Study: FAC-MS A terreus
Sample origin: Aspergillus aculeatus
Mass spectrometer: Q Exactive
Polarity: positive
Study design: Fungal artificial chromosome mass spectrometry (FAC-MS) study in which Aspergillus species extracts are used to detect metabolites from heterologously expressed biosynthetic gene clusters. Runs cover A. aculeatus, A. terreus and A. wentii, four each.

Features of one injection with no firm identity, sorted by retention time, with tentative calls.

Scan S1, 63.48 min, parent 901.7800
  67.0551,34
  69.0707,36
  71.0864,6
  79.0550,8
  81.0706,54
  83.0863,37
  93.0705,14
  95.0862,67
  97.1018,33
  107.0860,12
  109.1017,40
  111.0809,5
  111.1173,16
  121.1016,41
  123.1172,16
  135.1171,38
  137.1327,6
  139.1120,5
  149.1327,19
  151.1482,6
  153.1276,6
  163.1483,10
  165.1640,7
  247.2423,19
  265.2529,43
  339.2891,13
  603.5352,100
Low-mass fragments fit 165.1640 C12H21+, 163.1483 C12H19+, 151.1482 C11H19+, 149.1327 C11H17+, 137.1327 C10H17+, 123.1172 C9H15+, 121.1016 C9H13+, 111.1173 C8H15+, 109.1017 C8H13+, 107.0860 C8H11+, 97.1018 C7H13+, 95.0862 C7H11+, 93.0705 C7H9+, 83.0863 C6H11+, 81.0706 C6H9+, 79.0550 C6H7+, 71.0864 C5H11+, 69.0707 C5H9+, 67.0551 C5H7+. No confident formula. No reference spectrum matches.

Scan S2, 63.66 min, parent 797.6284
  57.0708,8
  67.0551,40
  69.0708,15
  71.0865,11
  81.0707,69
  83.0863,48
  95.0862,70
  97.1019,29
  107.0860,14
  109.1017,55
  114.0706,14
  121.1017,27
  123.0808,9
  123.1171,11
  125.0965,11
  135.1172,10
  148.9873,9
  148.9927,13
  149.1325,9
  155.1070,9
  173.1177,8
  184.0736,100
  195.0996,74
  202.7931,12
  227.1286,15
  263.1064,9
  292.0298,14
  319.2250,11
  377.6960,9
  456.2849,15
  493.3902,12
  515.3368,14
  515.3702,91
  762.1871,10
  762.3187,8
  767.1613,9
Low-mass fragments fit 149.1325 C11H17+, 125.0965 C8H13O+, 123.1171 C9H15+, 123.0808 C8H11O+, 121.1017 C9H13+, 109.1017 C8H13+, 107.0860 C8H11+, 97.1019 C7H13+, 95.0862 C7H11+, 83.0863 C6H11+, 81.0707 C6H9+, 71.0865 C5H11+, 69.0708 C5H9+, 67.0551 C5H7+, 57.0708 C4H9+. No confident formula. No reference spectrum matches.

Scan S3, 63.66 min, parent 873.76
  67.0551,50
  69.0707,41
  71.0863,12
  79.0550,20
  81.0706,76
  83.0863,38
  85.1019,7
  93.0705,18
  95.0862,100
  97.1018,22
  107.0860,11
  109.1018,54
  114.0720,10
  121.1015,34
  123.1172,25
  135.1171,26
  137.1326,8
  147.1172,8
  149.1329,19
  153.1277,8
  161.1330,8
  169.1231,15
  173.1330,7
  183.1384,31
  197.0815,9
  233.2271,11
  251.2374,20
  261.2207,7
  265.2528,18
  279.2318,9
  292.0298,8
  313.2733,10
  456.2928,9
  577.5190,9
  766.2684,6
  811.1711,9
Low-mass fragments fit 169.1231 C10H17O2+, 161.1330 C12H17+, 149.1329 C11H17+, 147.1172 C11H15+, 137.1326 C10H17+, 123.1172 C9H15+, 121.1015 C9H13+, 109.1018 C8H13+, 107.0860 C8H11+, 97.1018 C7H13+, 95.0862 C7H11+, 93.0705 C7H9+, 85.1019 C6H13+, 83.0863 C6H11+, 81.0706 C6H9+, 79.0550 C6H7+, 71.0863 C5H11+, 69.0707 C5H9+, 67.0551 C5H7+. No confident formula. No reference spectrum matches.

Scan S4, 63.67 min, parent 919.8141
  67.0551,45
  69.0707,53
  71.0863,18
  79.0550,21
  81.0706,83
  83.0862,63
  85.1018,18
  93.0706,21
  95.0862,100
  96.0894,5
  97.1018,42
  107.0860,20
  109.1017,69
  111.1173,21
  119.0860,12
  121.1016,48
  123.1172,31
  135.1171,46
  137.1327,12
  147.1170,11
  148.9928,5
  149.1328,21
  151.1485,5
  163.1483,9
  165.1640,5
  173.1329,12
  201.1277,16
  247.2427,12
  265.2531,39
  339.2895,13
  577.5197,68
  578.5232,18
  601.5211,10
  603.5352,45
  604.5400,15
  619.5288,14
Low-mass fragments fit 165.1640 C12H21+, 163.1483 C12H19+, 151.1485 C11H19+, 149.1328 C11H17+, 147.1170 C11H15+, 137.1327 C10H17+, 123.1172 C9H15+, 121.1016 C9H13+, 119.0860 C9H11+, 111.1173 C8H15+, 109.1017 C8H13+, 107.0860 C8H11+, 97.1018 C7H13+, 95.0862 C7H11+, 93.0706 C7H9+, 85.1018 C6H13+, 83.0862 C6H11+, 81.0706 C6H9+, 79.0550 C6H7+, 71.0863 C5H11+, 69.0707 C5H9+, 67.0551 C5H7+. No confident formula. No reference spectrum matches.

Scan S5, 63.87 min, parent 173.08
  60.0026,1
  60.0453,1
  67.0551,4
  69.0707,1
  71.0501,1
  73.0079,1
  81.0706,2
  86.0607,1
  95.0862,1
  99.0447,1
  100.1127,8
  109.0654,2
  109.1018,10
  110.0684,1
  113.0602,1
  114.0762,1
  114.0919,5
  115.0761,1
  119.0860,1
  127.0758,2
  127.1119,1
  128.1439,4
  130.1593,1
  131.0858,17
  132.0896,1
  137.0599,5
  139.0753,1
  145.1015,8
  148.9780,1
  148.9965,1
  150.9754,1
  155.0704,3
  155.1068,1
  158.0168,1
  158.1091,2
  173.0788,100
Low-mass fragments fit 127.0758 C7H11O2+, 119.0860 C9H11+, 115.0761 C6H11O2+, 113.0602 C6H9O2+, 109.0654 C7H9O+, 99.0447 C5H7O2+, 95.0862 C7H11+, 81.0706 C6H9+, 71.0501 C4H7O+, 69.0707 C5H9+, 67.0551 C5H7+. No confident formula. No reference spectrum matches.

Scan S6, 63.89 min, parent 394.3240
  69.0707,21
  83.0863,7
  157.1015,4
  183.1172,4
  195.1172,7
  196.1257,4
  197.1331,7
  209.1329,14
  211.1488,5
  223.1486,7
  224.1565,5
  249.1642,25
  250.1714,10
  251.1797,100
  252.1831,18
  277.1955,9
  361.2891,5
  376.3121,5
Low-mass fragments fit 83.0863 C6H11+, 69.0707 C5H9+. No confident formula. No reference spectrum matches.

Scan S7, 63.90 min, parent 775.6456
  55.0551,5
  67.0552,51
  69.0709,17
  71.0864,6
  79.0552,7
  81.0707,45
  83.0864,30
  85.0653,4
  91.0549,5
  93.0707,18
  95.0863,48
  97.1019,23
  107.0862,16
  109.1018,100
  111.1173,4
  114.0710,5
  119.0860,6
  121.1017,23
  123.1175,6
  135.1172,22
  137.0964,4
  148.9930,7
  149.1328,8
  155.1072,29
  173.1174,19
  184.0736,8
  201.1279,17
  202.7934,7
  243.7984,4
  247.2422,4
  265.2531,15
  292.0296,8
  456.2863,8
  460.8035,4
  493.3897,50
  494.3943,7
Low-mass fragments fit 155.1072 C9H15O2+, 149.1328 C11H17+, 123.1175 C9H15+, 121.1017 C9H13+, 119.0860 C9H11+, 109.1018 C8H13+, 107.0862 C8H11+, 97.1019 C7H13+, 95.0863 C7H11+, 93.0707 C7H9+, 83.0864 C6H11+, 81.0707 C6H9+, 79.0552 C6H7+, 71.0864 C5H11+, 69.0709 C5H9+, 67.0552 C5H7+. No confident formula. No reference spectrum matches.

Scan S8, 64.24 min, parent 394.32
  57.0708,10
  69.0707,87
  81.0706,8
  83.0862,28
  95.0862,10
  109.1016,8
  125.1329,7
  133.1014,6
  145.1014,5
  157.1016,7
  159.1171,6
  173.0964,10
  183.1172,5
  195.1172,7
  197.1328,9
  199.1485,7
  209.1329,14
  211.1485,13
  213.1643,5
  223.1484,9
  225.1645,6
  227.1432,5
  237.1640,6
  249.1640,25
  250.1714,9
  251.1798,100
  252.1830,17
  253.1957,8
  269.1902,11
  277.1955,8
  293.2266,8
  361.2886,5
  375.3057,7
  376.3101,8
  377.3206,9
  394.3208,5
Low-mass fragments fit 159.1171 C12H15+, 157.1016 C12H13+, 145.1014 C11H13+, 133.1014 C10H13+, 125.1329 C9H17+, 109.1016 C8H13+, 95.0862 C7H11+, 83.0862 C6H11+, 81.0706 C6H9+, 69.0707 C5H9+, 57.0708 C4H9+. No confident formula. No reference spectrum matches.

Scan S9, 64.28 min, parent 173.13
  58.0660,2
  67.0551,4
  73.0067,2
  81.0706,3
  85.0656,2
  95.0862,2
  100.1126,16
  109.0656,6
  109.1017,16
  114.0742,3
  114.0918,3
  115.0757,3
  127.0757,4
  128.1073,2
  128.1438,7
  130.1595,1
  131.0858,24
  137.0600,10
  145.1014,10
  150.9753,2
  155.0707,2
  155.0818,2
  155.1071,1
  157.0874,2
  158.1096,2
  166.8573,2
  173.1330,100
Low-mass fragments fit 127.0757 C7H11O2+, 115.0757 C6H11O2+, 114.0918 C6H12NO+, 109.1017 C8H13+, 100.1126 C6H14N+, 95.0862 C7H11+, 85.0656 C5H9O+, 81.0706 C6H9+, 67.0551 C5H7+, 58.0660 C3H8N+. No confident formula. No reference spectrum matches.

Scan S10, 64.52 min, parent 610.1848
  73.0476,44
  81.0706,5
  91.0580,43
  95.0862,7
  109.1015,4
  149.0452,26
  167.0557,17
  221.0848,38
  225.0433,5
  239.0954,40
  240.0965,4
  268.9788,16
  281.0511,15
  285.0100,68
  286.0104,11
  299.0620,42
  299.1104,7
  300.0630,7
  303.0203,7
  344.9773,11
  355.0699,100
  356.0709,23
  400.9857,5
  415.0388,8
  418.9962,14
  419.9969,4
Low-mass fragments fit 149.0452 C5H9O5+, 95.0862 C7H11+, 81.0706 C6H9+. No confident formula. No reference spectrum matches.

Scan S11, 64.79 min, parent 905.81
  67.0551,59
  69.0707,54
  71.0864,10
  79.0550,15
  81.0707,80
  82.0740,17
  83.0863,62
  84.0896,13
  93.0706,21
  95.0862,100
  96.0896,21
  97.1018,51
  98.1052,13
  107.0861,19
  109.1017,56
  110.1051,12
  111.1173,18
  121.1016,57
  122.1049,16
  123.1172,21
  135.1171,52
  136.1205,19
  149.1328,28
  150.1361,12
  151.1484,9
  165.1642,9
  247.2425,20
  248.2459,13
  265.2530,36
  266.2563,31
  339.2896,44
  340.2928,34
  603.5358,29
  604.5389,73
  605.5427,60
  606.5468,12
Low-mass fragments fit 165.1642 C12H21+, 151.1484 C11H19+, 149.1328 C11H17+, 123.1172 C9H15+, 121.1016 C9H13+, 111.1173 C8H15+, 109.1017 C8H13+, 107.0861 C8H11+, 97.1018 C7H13+, 95.0862 C7H11+, 93.0706 C7H9+, 83.0863 C6H11+, 81.0707 C6H9+, 79.0550 C6H7+, 71.0864 C5H11+, 69.0707 C5H9+, 67.0551 C5H7+. No confident formula. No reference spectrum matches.

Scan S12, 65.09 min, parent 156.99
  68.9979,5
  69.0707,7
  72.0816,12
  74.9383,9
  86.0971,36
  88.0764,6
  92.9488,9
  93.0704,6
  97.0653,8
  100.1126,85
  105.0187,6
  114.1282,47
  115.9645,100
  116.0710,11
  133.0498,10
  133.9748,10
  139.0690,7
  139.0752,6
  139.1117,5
Low-mass fragments fit 105.0187 C3H5O4+. No confident formula. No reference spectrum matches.

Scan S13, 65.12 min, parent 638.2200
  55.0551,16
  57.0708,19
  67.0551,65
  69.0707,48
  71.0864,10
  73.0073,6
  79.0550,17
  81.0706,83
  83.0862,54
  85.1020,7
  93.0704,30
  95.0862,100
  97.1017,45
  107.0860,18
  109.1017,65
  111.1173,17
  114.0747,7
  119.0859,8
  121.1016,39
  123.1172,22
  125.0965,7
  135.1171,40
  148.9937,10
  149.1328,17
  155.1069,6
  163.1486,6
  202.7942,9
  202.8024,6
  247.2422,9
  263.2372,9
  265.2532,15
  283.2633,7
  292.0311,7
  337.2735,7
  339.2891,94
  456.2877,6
Low-mass fragments fit 163.1486 C12H19+, 149.1328 C11H17+, 125.0965 C8H13O+, 123.1172 C9H15+, 121.1016 C9H13+, 119.0859 C9H11+, 111.1173 C8H15+, 109.1017 C8H13+, 107.0860 C8H11+, 97.1017 C7H13+, 95.0862 C7H11+, 93.0704 C7H9+, 85.1020 C6H13+, 83.0862 C6H11+, 81.0706 C6H9+, 79.0550 C6H7+, 71.0864 C5H11+, 69.0707 C5H9+, 67.0551 C5H7+, 57.0708 C4H9+, 55.0551 C4H7+. No confident formula. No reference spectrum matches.

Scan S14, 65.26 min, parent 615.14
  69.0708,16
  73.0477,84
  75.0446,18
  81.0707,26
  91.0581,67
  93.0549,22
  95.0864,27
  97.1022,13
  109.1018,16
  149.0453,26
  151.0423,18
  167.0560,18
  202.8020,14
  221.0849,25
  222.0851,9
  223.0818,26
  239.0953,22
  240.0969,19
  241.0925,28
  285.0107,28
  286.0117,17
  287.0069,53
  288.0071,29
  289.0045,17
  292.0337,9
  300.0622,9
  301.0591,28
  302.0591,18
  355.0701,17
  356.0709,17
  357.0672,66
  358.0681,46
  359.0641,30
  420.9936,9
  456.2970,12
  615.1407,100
Low-mass fragments fit 149.0453 C5H9O5+, 109.1018 C8H13+, 97.1022 C7H13+, 95.0864 C7H11+, 93.0549 C3H9O3+, 81.0707 C6H9+, 75.0446 C3H7O2+, 69.0708 C5H9+. No confident formula. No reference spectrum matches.

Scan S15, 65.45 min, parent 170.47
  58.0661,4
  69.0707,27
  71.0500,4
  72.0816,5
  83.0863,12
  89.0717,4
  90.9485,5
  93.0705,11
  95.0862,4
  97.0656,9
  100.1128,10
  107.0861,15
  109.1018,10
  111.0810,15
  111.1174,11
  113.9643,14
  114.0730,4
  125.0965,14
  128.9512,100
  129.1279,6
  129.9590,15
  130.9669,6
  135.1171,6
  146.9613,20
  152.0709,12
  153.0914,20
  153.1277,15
No confident formula. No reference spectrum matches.
